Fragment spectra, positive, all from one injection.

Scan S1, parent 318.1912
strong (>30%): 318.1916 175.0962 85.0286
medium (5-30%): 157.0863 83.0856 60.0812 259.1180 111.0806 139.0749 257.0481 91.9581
Tentatively the lipid CAR 8:1;O2 (C15H27NO6, [M+H]+). (p = 0.68). Eluted at 2.3 min.
Annotated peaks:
- 60.0812 C3H10N+
- 83.0856 C6H11+
- 85.0286 C4H5O2+
- 111.0806 C7H11O+
- 139.0749 C8H11O2+ (C7H17NO4 lost)
- 157.0863 C8H13O3+ (C7H15NO3 lost)
- 175.0962 C8H15O4+ (C7H13NO2 lost)
- 259.1180 C12H19O6+ (C3H9N lost)
- 318.1916 C15H28NO6+ precursor

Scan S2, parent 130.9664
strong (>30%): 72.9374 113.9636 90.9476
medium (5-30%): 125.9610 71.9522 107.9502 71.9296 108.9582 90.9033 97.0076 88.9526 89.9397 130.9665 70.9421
Reads as inorganic or metal-containing ion. (p = 0.80). Eluted at 2.4 min.

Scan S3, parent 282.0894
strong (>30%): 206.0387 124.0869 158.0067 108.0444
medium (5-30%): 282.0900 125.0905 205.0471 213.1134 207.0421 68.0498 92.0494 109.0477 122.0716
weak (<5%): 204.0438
Small ions: 124.0869 C6H10N3+, 122.0716 C6H8N3+, 108.0444 C6H6NO+, 92.0494 C6H6N+, 68.0498 C4H6N+. No confident formula. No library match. Eluted at 2.4 min.

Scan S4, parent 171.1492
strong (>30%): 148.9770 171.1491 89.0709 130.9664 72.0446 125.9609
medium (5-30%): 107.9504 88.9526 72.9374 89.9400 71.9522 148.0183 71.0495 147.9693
Ion formula probably C9H19N2O+. Much of the strong signal is not assigned to this ion. Eluted at 2.4 min.

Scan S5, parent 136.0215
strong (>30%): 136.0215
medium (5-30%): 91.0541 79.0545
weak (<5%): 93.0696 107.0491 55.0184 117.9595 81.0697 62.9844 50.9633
No confident formula. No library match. Eluted at 2.4 min.

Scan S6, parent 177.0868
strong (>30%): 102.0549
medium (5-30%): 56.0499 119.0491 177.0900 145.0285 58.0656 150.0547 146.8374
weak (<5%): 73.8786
Likely Ethylenediaminediacetic acid, O=C(O)CNCCNCC(=O)O (C6H12N2O4, [M+H]+). Likely class: Carboxylic acids and derivatives. (p = 0.81). Eluted at 2.5 min.
Annotated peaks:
- 56.0499 C3H6N+ (C3H7NO4 lost)
- 58.0656 C3H8N+ (C3H5NO4 lost)
- 102.0549 C4H8NO2+ (C2H5NO2 lost)
Ranked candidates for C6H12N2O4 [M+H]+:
- Ethylenediaminediacetic acid, O=C(O)CNCCNCC(=O)O: 81%
- not listed: 19%

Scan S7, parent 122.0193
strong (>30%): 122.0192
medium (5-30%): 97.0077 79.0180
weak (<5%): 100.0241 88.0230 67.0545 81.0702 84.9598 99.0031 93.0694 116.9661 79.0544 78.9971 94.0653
No confident formula. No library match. Eluted at 2.5 min.

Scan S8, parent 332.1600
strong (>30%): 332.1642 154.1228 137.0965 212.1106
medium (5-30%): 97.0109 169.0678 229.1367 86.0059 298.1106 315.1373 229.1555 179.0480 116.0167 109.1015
Small ions: 154.1228 C9H16NO+, 137.0965 C9H13O+, 109.1015 C8H13+. No confident formula. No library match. Eluted at 2.5 min.

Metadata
Species: Homo sapiens
Acquired on: Q Exactive
Preparation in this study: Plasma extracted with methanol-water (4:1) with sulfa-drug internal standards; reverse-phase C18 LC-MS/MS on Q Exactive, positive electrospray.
Sampling clock time: 5:20
Time: Visit1
Extract: methanol-water (4:1)
Method: C18 positive mode Q Exactive
Clinical group: sleep deprivation
Material: blood plasma
Data set: ONR Primary - Human-Plasma
MassIVE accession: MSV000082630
